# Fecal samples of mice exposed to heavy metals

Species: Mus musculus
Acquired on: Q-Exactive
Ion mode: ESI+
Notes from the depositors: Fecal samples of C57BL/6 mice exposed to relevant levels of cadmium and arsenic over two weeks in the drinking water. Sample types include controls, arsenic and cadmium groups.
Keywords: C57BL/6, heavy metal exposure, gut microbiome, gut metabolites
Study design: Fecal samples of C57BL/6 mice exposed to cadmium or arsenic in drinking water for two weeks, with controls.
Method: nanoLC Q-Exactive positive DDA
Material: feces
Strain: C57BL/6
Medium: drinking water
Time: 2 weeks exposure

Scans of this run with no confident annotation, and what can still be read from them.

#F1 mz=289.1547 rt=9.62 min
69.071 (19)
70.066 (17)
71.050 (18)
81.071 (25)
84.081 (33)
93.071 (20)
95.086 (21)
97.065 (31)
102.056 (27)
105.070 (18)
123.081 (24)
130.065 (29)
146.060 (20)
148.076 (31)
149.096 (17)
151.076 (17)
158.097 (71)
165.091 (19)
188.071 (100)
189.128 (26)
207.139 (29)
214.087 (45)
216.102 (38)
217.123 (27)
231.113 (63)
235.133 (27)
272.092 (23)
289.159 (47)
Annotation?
Fragments: 231.113 C13H15N2O2+, 216.102 C13H14NO2+, 214.087 C13H12NO2+, 188.071 C11H10NO2+, 158.097 C11H12N+, 84.081 C5H10N+. [M+H]+ of C16H20N2O3; probably CC(=O)CC(C)NC(Cc1c[nH]c2ccccc12)C(=O)O or a near isomer.

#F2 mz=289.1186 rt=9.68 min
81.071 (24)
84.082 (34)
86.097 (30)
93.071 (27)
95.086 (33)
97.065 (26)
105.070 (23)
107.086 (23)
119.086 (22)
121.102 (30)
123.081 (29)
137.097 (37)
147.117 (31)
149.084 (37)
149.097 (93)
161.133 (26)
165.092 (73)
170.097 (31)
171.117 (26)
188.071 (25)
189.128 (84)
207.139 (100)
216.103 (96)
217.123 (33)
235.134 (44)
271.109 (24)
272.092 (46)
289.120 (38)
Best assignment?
Ion formula probably C15H17N2O4+.

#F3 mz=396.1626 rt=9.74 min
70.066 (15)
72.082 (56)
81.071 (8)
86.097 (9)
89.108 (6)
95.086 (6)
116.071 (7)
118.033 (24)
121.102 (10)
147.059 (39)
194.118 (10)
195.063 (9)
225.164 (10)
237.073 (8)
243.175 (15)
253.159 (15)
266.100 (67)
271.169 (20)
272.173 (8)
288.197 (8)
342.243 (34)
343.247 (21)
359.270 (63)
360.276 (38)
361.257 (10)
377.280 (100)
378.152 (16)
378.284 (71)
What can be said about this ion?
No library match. No formula scored well. Neutral losses: H2O to 378.152. Fragments with one fitting formula: 121.102 C9H13+, 86.097 C5H12N+, 81.071 C6H9+, 72.082 C4H10N+, 70.066 C4H8N+.

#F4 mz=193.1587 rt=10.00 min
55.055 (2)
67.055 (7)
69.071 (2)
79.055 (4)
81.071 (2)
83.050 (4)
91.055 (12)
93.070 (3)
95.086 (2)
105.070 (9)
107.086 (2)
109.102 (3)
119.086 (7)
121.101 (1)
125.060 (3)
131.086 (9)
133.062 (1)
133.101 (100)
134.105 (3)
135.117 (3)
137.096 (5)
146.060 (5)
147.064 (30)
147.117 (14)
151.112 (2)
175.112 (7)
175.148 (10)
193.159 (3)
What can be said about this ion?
Main product ions: 147.117 C11H15+, 133.101 C10H13+, 91.055 C7H7+. C13H21O+; most likely C13H20O as [M+H]+. No structure assigned.

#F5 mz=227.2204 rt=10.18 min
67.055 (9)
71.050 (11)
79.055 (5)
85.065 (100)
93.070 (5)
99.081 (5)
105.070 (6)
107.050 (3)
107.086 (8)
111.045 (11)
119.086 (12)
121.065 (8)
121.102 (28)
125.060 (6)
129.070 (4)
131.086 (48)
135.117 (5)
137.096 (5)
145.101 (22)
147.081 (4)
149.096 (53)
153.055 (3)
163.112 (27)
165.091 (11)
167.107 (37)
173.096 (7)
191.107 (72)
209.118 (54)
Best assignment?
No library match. No formula scored well.

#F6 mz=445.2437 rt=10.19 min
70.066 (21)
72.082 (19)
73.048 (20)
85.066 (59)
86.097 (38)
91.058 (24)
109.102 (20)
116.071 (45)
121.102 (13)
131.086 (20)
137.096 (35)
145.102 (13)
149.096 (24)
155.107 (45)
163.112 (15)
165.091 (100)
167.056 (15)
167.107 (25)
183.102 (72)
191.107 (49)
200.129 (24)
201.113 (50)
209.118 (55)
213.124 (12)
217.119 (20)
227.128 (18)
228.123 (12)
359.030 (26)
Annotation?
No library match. No formula scored well. Fragments with one fitting formula: 116.071 C5H10NO2+, 109.102 C8H13+, 86.097 C5H12N+, 85.066 C5H9O+, 70.066 C4H8N+. Commonly read as 86.097 (leucine or isoleucine immonium), 70.066 (proline immonium), though other structures fit.

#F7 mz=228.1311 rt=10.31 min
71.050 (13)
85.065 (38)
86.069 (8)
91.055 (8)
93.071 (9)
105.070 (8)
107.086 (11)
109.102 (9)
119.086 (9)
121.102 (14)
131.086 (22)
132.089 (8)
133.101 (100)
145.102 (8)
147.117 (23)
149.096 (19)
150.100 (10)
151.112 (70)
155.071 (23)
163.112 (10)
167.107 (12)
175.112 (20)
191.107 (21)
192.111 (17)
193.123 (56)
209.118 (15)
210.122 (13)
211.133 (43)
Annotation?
C12H19O4+; most likely C12H18O4 as [M+H]+. No structure assigned. What was isolated is the M+1 isotope of that ion.

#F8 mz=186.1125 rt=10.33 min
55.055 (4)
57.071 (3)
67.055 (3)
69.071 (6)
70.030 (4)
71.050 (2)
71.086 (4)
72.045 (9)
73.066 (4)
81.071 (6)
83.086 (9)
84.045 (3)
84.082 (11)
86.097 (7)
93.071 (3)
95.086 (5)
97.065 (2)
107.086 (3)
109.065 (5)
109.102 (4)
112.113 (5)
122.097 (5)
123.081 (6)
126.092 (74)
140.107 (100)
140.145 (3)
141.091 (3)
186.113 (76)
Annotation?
Ion formula C9H16NO3+; adduct and structure open. This scan alone may not settle the call.

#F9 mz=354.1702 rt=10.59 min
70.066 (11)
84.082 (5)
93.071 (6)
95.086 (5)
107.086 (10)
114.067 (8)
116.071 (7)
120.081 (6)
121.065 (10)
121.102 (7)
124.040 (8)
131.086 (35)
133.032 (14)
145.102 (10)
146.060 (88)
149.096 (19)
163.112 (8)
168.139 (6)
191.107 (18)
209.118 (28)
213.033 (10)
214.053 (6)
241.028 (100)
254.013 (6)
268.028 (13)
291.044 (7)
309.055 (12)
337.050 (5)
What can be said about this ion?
Fragments: 146.060 C9H8NO+, 131.086 C10H11+. Ion formula probably C21H24NO4+.

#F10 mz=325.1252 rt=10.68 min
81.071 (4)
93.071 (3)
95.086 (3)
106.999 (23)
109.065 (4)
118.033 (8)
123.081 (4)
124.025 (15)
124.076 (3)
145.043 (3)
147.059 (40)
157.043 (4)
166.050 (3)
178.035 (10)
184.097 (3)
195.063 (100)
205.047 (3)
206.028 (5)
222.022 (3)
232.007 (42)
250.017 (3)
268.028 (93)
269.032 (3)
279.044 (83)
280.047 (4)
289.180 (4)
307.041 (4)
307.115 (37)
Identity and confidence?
Ion formula probably C14H22NaO7+. This spectrum alone may not be enough to confirm it. Much of the strong signal is not assigned to this ion.

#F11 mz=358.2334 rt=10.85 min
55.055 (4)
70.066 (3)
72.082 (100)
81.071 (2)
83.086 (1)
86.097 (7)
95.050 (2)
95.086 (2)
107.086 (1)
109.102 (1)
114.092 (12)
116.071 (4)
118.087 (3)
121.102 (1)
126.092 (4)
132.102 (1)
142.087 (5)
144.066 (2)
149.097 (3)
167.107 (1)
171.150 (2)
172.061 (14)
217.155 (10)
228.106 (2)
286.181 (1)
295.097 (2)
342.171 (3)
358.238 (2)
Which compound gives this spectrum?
Main product ions: 217.155 C10H21N2O3+, 172.061 C7H10NO4+, 142.087 C7H12NO2+, 114.092 C6H12NO+, 86.097 C5H12N+, 72.082 C4H10N+. Ion formula probably C17H32N3O5+.

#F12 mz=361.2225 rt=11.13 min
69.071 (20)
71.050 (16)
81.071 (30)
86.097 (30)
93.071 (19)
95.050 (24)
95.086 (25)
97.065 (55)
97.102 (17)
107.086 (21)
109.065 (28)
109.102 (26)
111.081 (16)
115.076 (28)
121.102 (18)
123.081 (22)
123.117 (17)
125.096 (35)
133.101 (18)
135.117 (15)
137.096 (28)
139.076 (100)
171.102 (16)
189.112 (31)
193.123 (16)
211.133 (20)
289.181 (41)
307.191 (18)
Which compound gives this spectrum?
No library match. No formula scored well. Neutral losses: 3 H2O to 307.191. Fragments with one fitting formula: 115.076 C6H11O2+, 109.065 C7H9O+, 97.065 C6H9O+, 86.097 C5H12N+, 81.071 C6H9+. Commonly read as 86.097 (leucine or isoleucine immonium), though other structures fit.

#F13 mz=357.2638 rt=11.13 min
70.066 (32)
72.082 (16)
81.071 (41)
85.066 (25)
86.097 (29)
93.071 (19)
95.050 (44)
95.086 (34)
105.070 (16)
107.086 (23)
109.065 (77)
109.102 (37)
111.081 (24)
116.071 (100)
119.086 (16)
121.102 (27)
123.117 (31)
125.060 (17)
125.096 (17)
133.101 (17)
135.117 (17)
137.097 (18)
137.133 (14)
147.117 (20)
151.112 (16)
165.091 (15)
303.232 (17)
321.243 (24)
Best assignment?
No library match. No formula scored well. Neutral losses: 2 H2O to 321.243, 3 H2O to 303.232. Fragments with one fitting formula: 116.071 C5H10NO2+, 109.102 C8H13+, 109.065 C7H9O+, 95.050 C6H7O+, 81.071 C6H9+.

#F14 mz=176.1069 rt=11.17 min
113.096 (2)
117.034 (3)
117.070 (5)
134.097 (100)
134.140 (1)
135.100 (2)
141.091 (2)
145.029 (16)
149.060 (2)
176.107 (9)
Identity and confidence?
Main product ions: 134.097 C9H12N+, 117.070 C9H9+. C11H14NO+; most likely C11H13NO as [M+H]+. No structure assigned.

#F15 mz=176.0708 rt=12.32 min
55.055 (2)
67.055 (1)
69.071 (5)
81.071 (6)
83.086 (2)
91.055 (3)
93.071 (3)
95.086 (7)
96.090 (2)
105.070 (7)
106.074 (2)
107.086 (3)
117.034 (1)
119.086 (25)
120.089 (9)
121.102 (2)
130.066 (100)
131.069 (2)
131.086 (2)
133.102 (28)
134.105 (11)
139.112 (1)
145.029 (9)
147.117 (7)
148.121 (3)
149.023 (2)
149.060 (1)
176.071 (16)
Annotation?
Assigned ions: 145.029 C9H5O2+, 130.066 C9H8N+, 105.070 C8H9+. [M+H]+ of C10H9NO2; best candidate, uncertain: Indole-3-acetic acid, O=C(O)Cc1c[nH]c2ccccc12.
Possible structures for C10H9NO2 [M+H]+ (probability): Indole-3-acetic acid, O=C(O)Cc1c[nH]c2ccccc12 (0.60) | other (0.40)

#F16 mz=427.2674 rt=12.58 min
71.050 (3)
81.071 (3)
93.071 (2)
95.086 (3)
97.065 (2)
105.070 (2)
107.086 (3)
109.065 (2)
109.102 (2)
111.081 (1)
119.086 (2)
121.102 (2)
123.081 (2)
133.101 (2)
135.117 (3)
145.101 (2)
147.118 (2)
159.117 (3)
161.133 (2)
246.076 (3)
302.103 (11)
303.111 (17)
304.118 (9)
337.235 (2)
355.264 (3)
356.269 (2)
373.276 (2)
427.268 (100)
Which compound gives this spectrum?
Ion formula C21H40NaO7+; adduct and structure open. Another ion of the same compound would help confirm this.

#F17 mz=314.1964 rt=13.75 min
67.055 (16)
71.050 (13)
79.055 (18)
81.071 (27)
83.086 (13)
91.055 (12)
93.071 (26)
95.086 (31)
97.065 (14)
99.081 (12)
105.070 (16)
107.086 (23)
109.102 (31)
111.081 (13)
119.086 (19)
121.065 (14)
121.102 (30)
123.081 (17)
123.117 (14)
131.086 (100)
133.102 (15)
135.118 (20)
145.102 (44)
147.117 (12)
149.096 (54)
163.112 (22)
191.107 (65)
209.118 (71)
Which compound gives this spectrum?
Peaks explained: 209.118 C12H17O3+, 149.096 C10H13O+, 131.086 C10H11+. Ion formula probably C16H28NO5+.

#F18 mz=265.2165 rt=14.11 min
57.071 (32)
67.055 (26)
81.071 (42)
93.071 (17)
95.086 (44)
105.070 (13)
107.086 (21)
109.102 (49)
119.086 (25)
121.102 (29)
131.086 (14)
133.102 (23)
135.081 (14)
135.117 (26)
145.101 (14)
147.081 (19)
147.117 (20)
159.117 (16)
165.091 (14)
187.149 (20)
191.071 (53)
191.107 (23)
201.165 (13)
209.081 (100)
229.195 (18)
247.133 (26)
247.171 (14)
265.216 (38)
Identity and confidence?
Main product ions: 109.102 C8H13+, 95.086 C7H11+, 81.071 C6H9+, 57.071 C4H9+. Ion formula C17H29O2+; adduct and structure open.
Possible structures for C17H28O2 [M+H]+ (probability): beta-Caryophyllene alcohol acetate, CC(=O)OC12CCCC(C)(CCC3C1CC3(C)C)C2 (0.15) | Guaiol acetate, CC(=O)OC(C)(C)C1CCC(C)C2=C(C1)C(C)CC2 (0.05) | other (0.80)

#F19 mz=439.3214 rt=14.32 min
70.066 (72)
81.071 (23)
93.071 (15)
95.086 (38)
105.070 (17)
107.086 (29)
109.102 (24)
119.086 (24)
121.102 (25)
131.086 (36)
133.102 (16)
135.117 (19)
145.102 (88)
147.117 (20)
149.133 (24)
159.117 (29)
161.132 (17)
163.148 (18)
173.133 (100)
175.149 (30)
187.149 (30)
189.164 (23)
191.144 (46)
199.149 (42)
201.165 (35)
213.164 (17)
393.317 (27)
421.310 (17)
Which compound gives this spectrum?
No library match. No formula scored well. Neutral losses: CH2O2 to 393.317. Fragments with one fitting formula: 173.133 C13H17+, 145.102 C11H13+, 131.086 C10H11+, 95.086 C7H11+, 70.066 C4H8N+. Commonly read as 70.066 (proline immonium), though other structures fit.
